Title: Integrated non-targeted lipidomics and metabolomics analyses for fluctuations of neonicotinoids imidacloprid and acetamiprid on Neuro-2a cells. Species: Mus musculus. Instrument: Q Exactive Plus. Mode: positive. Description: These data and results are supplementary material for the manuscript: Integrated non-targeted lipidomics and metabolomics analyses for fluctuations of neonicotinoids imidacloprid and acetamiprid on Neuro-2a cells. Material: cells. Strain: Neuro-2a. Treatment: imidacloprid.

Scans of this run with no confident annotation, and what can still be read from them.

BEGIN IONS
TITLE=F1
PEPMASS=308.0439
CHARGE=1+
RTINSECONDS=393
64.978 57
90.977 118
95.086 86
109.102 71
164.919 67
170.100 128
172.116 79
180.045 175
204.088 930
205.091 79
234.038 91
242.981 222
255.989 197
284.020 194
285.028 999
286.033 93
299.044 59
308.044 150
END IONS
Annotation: By mass alone: 95.086 C7H11+. Formula: undetermined. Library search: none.

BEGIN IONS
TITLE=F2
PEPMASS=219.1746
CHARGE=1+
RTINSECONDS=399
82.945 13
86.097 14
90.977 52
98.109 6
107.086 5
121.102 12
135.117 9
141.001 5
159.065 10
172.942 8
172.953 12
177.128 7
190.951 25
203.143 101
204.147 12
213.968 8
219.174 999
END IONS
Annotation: By mass alone: 135.117 C10H15+, 121.102 C9H13+, 107.086 C8H11+. Formula: undetermined. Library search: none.

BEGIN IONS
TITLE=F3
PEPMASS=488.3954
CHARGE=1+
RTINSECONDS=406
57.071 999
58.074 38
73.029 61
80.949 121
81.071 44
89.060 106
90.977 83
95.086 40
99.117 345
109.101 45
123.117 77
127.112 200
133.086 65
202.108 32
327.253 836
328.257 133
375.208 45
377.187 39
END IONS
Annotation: C27H54NO6+; most likely C27H50O6 as [M+NH4]+. No structure assigned. Estimated probability 0.99.

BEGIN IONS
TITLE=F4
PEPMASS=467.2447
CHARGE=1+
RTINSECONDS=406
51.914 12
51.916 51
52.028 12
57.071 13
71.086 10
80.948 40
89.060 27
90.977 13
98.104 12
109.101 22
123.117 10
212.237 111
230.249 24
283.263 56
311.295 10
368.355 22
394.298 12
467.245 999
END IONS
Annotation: By mass alone: 109.101 C8H13+, 89.060 C4H9O2+, 57.071 C4H9+. Often a marker: 89.060 (polyethylene glycol unit); isomers are possible. Formula: undetermined. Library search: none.

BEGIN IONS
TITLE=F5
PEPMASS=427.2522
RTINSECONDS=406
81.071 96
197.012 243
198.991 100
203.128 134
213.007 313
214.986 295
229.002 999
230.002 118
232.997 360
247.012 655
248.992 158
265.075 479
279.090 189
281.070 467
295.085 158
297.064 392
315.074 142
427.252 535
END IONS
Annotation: By mass alone: 81.071 C6H9+. Formula: undetermined. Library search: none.

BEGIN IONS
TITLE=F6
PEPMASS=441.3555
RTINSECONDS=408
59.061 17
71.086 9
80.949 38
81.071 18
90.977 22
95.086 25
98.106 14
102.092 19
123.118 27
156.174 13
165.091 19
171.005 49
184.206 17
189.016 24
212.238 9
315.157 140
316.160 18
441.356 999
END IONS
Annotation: By mass alone: 102.092 C5H12NO+, 95.086 C7H11+, 81.071 C6H9+. Formula: undetermined. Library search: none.

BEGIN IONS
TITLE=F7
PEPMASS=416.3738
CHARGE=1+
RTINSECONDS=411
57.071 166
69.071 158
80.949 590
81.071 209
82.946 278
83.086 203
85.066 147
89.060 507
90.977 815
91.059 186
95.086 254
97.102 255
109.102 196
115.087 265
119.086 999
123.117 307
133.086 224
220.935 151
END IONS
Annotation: Tentative composition C24H50NO4+. Estimated probability 0.71.

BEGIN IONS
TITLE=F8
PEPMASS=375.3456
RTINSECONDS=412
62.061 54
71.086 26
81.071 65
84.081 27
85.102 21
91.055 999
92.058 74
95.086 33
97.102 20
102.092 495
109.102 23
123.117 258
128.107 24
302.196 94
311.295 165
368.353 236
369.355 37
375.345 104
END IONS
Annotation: By mass alone: 102.092 C5H12NO+, 91.055 C7H7+, 81.071 C6H9+. Often a marker: 91.055 (benzyl or tropylium); isomers are possible. Formula: undetermined. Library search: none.

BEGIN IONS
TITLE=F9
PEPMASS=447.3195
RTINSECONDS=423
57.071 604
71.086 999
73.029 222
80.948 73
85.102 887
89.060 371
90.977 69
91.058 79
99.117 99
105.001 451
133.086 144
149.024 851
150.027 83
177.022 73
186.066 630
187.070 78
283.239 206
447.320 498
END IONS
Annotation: By mass alone: 85.102 C6H13+, 71.086 C5H11+, 57.071 C4H9+. Formula: undetermined. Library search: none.

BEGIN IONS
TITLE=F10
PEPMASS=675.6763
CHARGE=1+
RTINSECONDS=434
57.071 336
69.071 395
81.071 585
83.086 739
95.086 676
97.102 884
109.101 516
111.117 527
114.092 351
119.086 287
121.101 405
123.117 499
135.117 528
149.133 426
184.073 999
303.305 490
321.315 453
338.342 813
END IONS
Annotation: Possibly a dimer of the ion at 338.342. By mass alone: 97.102 C7H13+, 95.086 C7H11+, 83.086 C6H11+. Formula: undetermined. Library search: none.

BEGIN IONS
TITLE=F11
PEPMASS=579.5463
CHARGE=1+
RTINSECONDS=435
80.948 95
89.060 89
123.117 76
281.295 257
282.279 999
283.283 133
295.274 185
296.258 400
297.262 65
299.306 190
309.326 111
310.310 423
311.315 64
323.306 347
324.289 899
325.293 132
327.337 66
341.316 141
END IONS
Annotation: By mass alone: 89.060 C4H9O2+. Formula: undetermined. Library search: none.

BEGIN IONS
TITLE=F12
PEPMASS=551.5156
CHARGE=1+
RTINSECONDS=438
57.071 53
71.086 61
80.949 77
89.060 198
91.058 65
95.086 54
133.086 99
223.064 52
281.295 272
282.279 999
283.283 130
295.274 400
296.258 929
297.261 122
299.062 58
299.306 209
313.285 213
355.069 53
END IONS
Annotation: Tentative composition C34H67N2O3+. Estimated probability 0.84.

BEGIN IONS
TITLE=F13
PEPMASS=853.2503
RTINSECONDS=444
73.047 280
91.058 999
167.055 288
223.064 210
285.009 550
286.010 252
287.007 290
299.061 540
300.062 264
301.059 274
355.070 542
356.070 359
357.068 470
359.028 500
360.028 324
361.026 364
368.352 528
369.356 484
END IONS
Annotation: Formula: undetermined. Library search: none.

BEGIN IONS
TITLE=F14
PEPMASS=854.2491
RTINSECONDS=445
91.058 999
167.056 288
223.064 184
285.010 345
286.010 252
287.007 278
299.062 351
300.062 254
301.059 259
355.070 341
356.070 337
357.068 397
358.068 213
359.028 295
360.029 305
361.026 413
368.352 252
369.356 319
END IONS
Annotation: Formula: undetermined. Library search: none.

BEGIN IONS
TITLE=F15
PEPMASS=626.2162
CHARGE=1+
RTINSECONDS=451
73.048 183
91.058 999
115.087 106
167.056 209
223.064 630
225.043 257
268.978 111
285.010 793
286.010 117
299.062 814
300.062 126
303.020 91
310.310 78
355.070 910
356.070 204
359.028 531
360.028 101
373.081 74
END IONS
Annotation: Reads as siloxane background ion. Estimated probability 0.95.

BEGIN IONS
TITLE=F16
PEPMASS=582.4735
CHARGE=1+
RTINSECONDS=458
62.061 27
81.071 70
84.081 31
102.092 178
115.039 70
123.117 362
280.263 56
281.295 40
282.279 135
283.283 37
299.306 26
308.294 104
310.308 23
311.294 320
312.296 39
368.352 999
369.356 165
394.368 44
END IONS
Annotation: By mass alone: 115.039 C5H7O3+, 102.092 C5H12NO+, 81.071 C6H9+. Formula: undetermined. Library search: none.

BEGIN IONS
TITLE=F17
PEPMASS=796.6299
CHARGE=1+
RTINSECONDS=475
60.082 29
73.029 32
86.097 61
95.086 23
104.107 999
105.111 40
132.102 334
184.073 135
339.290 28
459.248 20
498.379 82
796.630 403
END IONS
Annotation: By mass alone: 104.107 C5H14NO+, 86.097 C5H12N+. Often a marker: 104.107 (choline); isomers are possible. Formula: undetermined. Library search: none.

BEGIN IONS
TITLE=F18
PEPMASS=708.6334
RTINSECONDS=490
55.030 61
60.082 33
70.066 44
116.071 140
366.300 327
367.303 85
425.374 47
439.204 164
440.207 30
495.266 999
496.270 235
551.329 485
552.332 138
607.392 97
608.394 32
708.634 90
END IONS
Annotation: By mass alone: 116.071 C5H10NO2+, 55.030 C2H3N2+. Formula: undetermined. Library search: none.

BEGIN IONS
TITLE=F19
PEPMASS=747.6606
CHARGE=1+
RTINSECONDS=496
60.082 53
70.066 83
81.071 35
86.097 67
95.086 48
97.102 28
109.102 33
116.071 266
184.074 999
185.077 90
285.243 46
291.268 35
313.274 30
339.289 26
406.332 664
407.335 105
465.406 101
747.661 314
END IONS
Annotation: By mass alone: 116.071 C5H10NO2+, 86.097 C5H12N+, 70.066 C4H8N+. Formula: undetermined. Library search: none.

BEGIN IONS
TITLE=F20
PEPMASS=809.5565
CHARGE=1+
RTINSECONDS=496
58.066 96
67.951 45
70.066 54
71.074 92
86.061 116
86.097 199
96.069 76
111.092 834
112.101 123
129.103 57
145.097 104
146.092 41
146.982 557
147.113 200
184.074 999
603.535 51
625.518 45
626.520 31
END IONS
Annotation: By mass alone: 147.113 C6H15N2O2+, 111.092 C6H11N2+, 86.097 C5H12N+. Formula: undetermined. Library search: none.

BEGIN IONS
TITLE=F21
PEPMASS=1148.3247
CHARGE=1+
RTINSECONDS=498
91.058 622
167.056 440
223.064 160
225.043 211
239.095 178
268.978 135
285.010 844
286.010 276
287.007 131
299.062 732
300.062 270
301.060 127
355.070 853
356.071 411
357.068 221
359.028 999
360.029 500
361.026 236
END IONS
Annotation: Reads as siloxane background ion. Estimated probability 0.95.

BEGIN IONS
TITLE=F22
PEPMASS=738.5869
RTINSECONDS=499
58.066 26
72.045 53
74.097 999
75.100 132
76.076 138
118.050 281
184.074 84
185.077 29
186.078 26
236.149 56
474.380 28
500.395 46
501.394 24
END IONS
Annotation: By mass alone: 118.050 C4H8NO3+, 76.076 C3H10NO+, 74.097 C4H12N+. Candidate ion formulas, none certain: C43H80NO8+ (82% of fragment height). Top candidate: [M+H]+ of C43H79NO8. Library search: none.

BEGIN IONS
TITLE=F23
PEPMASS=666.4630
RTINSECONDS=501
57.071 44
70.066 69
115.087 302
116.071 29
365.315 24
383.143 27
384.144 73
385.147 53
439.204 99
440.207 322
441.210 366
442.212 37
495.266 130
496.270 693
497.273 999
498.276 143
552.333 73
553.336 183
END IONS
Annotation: By mass alone: 115.087 C5H11N2O+, 70.066 C4H8N+. Formula: undetermined. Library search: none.

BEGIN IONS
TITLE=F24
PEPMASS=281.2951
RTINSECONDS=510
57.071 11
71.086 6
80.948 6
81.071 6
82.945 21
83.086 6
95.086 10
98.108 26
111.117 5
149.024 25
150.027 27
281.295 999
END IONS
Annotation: By mass alone: 95.086 C7H11+, 83.086 C6H11+, 57.071 C4H9+. Formula: undetermined. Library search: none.

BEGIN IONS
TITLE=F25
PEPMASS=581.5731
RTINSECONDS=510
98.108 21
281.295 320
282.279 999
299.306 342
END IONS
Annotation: Candidate ion formulas, none certain: C35H73N4O2+ (94% of fragment height). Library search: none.
